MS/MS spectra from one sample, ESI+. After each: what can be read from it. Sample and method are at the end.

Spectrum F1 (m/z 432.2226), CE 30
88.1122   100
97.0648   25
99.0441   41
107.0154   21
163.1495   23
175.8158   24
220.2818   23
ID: Low-mass fragments fit 99.0441 C5H7O2+, 97.0648 C6H9O+, 88.1122 C5H14N+. The spectrum may be mixed. Observed at 27.1 min.

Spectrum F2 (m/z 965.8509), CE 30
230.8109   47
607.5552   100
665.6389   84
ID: The ion is C61H114NaO6+. Another ion of the same compound would help confirm this. Some main peaks are unassigned, so the spectrum may be mixed. The spectrum may be mixed. Observed at 21.8 min.

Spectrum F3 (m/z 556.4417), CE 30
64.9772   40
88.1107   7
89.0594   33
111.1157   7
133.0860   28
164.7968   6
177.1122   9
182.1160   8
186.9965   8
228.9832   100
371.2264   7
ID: Ion formula probably C28H62NO9+. The spectrum may be mixed. Observed at 26.4 min.

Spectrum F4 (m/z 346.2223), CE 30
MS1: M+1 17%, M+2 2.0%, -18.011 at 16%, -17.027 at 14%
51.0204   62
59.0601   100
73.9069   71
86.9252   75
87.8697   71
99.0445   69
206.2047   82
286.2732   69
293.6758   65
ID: Ion formula probably C17H32NO6+. A better scan would help confirm this. Some main peaks are unassigned, so the spectrum may be mixed. Observed at 30.0 min.

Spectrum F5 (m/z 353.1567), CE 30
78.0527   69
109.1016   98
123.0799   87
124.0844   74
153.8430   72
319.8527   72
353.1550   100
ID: Ion formula probably C16H26NaO7+. Another ion of the same compound would help confirm this. The spectrum may be mixed. Observed at 28.7 min.

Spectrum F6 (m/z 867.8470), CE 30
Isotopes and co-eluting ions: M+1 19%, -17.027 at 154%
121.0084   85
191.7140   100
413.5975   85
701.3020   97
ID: Ion formula probably C54H111N2O5+. Another ion of the same compound would help confirm this. Some main peaks are unassigned, so the spectrum may be mixed. Observed at 21.7 min.

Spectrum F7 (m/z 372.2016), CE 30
70.8779   26
74.0966   44 (C4H12N+)
88.1121   100 (C5H14N+)
88.9640   32
89.9771   28
351.7778   30
ID: Ion formula probably C18H30NO7+. Another ion of the same compound would help confirm this. Confidence 0.81. The spectrum may be mixed. Observed at 29.6 min.

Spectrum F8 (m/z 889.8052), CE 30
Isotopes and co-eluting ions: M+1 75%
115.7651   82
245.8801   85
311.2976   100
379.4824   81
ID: The ion is C56H106NO6+. The selected precursor is its M+1 isotope peak. Observed at 22.2 min.

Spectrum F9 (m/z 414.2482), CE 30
88.1117   100 (C5H14N+)
102.1284   56 (C6H16N+)
280.9619   67
402.7990   64
ID: Ion formula probably C21H36NO7+. Another ion of the same compound would help confirm this. Confidence 0.58. The spectrum may be mixed. Observed at 27.8 min.

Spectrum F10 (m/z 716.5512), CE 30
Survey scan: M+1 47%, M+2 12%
89.0599   71 (C4H9O2+)
131.0809   23
133.0860   100 (C6H13O3+)
ID: Likely formula C36H74O12 ([M+NH4]+, ion C36H78NO12+). Confidence 0.71. Observed at 26.3 min.

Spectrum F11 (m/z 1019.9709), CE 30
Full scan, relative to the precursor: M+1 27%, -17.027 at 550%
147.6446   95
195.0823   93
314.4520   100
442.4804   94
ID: Ion formula probably C64H127N2O6+. Another ion of the same compound would help confirm this. Some main peaks are unassigned, so the spectrum may be mixed. Observed at 22.0 min.

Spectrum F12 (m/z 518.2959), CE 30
57.9844   63
76.9779   67
77.0755   65
88.1119   100 (C5H14N+)
97.0644   71 (C6H9O+)
113.0596   83 (C6H9O2+)
ID: Ion formula probably C25H44NO10+. Confidence 0.55. The spectrum may be mixed. Observed at 29.8 min.
Structure candidates for C25H43NO10 [M+H]+, most likely first: 0.43 Mycalamide B, C=C1CC(OC)(C(O)C(=O)NC2OCOC3C2OC(CC(CO)OC)C(C)(C)C3OC)OC(C)C1C; 0.57 none of these

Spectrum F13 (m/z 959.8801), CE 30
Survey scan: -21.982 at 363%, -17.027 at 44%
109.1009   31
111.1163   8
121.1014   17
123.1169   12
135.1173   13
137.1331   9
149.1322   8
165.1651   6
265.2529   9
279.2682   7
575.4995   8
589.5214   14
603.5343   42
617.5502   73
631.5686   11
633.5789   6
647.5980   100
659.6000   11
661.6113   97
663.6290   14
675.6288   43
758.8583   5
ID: Ion formula probably C61H116NO6+. Observed at 21.7 min.

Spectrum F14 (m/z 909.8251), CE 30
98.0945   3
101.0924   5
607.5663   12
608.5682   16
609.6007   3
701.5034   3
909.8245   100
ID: The ion is C58H110NaO5+. Another ion of the same compound would help confirm this. The spectrum may be mixed. Observed at 21.7 min.

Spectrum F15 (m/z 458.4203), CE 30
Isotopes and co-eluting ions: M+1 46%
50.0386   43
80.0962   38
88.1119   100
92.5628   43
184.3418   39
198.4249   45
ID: Ion formula probably C27H56NO4+. A better scan would help confirm this. Some main peaks are unassigned, so the spectrum may be mixed. Observed at 22.5 min.

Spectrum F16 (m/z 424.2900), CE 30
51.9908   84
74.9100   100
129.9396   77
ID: Ion formula probably C20H42NO8+. Another ion of the same compound would help confirm this. Some main peaks are unassigned, so the spectrum may be mixed. The spectrum may be mixed. Observed at 27.7 min.

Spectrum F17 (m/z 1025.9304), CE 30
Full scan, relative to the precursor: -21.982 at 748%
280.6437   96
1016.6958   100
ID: Ion formula probably C66H122NO6+. The selected precursor is its M+1 isotope peak. Observed at 21.8 min.

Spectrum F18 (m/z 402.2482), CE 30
88.1120   100 (C5H14N+)
102.1281   83 (C6H16N+)
ID: Ion formula probably C20H36NO7+. Another ion of the same compound would help confirm this. Confidence 0.89. The spectrum may be mixed. Observed at 28.7 min.

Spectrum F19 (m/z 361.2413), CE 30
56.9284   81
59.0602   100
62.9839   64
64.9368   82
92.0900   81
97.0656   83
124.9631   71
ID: Ion formula probably C18H34NO6+. The selected precursor is its M+1 isotope peak. The spectrum may be mixed. Observed at 30.0 min.

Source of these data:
Source: Caenorhabditis elegans
Acquired on: Thermo Orbitrap ID-X Tribrid
Study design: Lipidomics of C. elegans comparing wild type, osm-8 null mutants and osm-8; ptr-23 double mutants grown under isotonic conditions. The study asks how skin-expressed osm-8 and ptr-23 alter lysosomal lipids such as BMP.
Genotype: osm-8(dr170) mutant
Time: day 1 adult
Method: positive mode lipidomics, C18
Medium: NGM plates with OP50, 51 mM NaCl
Material: whole worms (day 1 adults)
Project: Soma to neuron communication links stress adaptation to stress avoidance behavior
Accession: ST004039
